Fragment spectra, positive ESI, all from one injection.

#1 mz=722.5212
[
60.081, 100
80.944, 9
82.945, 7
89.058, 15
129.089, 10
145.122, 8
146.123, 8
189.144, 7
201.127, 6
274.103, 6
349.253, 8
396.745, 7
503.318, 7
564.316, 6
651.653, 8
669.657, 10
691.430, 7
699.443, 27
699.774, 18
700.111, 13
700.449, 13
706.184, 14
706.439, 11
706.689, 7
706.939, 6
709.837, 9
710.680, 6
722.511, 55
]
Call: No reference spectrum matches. No formula scored well. Observed at 1315 s.

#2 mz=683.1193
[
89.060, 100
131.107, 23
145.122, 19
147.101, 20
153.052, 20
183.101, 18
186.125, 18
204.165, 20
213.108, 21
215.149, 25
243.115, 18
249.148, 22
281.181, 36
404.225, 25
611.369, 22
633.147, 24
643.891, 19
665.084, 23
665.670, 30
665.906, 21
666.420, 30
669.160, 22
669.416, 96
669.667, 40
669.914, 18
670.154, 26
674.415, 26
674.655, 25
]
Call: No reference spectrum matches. No formula scored well. Observed at 1312 s.

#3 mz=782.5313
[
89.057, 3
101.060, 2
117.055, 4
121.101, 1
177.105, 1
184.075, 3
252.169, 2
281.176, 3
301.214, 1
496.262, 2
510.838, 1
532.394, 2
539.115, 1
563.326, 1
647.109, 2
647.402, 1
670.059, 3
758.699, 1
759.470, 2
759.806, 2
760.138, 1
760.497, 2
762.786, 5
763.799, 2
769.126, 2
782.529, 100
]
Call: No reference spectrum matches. No formula scored well. Observed at 1266 s.

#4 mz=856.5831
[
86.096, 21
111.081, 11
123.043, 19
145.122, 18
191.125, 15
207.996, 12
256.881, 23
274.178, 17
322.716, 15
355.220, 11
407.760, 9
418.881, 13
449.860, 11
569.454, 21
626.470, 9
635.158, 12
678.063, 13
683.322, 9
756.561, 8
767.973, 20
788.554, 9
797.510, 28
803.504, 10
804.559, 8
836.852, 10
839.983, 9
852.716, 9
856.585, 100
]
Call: Best ion formula, uncertain: C48H84NNaO8P+. This scan alone may not settle the call. Observed at 1334 s.

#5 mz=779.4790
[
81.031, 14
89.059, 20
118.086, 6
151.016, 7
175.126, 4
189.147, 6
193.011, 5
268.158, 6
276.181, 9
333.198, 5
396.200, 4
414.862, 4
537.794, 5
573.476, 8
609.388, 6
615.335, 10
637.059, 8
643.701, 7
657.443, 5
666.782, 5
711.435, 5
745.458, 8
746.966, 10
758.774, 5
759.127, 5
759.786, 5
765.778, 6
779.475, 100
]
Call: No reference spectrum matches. No formula scored well. Observed at 1239 s.

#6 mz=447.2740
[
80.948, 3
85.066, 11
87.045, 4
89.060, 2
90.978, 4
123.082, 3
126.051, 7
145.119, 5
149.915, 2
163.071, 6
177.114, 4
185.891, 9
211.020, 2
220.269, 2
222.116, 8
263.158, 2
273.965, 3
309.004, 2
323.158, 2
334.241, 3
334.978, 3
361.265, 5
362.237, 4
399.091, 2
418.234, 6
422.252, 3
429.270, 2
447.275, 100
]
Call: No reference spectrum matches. No formula scored well. Observed at 1141 s.

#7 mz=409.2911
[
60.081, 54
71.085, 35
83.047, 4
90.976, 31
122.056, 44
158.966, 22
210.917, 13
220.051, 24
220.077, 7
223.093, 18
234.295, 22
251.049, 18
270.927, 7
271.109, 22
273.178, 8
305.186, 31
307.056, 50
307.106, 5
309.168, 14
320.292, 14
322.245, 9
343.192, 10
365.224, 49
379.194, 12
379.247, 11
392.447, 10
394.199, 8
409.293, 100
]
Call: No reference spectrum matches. No formula scored well. Observed at 1280 s.

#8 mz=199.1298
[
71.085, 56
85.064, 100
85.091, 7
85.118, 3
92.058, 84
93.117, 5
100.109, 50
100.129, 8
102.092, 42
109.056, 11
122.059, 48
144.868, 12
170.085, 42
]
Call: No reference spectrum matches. No formula scored well. Observed at 1342 s.

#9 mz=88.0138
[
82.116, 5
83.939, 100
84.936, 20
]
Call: Likely inorganic or metal-containing ion. Observed at 1377 s.

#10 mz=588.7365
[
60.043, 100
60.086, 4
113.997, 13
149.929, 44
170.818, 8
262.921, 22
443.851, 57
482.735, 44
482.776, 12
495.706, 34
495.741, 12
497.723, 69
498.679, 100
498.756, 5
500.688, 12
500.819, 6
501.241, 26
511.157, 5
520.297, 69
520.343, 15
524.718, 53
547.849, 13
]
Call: Likely inorganic or metal-containing ion. Observed at 1399 s.

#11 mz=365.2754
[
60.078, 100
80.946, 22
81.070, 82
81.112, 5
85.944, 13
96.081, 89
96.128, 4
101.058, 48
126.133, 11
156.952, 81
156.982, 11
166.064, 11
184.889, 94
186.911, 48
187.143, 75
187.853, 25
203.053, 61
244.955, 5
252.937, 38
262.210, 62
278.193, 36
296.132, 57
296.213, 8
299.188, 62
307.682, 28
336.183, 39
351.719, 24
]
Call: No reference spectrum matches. No formula scored well. Observed at 1288 s.

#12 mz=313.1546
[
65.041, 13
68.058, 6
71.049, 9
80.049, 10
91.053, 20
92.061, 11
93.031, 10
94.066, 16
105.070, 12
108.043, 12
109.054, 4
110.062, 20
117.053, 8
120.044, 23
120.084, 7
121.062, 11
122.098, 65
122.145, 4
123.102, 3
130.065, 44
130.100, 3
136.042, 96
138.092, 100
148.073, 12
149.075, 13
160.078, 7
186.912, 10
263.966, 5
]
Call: Best ion formula, uncertain: C18H21N2O3+. The call may need more than this one scan. Observed at 1176 s.

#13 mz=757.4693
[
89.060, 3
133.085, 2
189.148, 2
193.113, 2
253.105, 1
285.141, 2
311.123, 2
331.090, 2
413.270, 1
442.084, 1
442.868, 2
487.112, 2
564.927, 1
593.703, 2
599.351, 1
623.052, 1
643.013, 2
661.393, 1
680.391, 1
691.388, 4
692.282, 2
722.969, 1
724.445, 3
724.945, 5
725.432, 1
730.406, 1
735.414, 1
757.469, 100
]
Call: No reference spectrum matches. No formula scored well. Observed at 1209 s.

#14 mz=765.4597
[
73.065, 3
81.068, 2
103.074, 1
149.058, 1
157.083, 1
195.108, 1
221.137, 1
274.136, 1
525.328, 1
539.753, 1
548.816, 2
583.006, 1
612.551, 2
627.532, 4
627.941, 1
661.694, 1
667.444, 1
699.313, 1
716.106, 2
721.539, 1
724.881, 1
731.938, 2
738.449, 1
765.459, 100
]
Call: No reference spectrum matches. No formula scored well. Mass differences fit HCN to 738.449. Observed at 1217 s.

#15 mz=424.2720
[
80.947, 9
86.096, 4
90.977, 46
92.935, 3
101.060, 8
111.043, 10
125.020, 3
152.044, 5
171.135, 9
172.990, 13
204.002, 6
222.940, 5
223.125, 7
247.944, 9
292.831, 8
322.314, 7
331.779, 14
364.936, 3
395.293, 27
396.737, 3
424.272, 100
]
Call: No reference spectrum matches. No formula scored well. Observed at 1268 s.

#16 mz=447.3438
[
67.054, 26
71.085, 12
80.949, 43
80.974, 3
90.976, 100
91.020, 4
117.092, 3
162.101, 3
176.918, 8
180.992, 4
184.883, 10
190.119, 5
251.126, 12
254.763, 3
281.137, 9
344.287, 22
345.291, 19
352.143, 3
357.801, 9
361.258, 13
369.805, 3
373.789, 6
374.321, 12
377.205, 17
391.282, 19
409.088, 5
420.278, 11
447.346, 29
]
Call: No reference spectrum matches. No formula scored well. Mass differences fit C4H8 to 391.282. Observed at 1342 s.

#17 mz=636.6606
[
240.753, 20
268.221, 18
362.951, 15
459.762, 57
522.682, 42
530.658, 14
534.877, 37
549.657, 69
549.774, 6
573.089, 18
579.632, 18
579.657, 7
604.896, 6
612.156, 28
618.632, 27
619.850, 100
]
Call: Likely inorganic or metal-containing ion. Observed at 1399 s.

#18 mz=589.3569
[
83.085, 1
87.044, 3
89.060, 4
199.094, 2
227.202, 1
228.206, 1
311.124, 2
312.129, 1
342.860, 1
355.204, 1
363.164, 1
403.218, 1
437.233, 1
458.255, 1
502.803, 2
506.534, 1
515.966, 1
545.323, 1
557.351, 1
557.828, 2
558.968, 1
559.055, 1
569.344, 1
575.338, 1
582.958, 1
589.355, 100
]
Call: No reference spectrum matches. No formula scored well. Observed at 1209 s.

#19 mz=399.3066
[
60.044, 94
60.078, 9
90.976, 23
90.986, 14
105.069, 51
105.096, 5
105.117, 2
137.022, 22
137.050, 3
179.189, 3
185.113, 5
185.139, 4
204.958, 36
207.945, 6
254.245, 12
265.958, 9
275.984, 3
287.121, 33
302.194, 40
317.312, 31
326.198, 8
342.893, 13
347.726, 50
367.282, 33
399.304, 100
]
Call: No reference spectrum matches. No formula scored well. Observed at 1310 s.

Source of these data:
Species: Homo sapiens
Mass spectrometer: 6540 Q-TOF LC/MS
Run details: material: MAIT cells (CD161+ TCR Va7.2+), intracellular extract; treatment: IL-12/IL-18 cytokines; time: 16 h
Dataset: Metabolomics Workbench ST001653 - GNPS Mucosal-Associated-Invariant-T (MAIT) cells stimulated with IL-12/IL-12, anti-CD3/CD28 or both for 16 hours
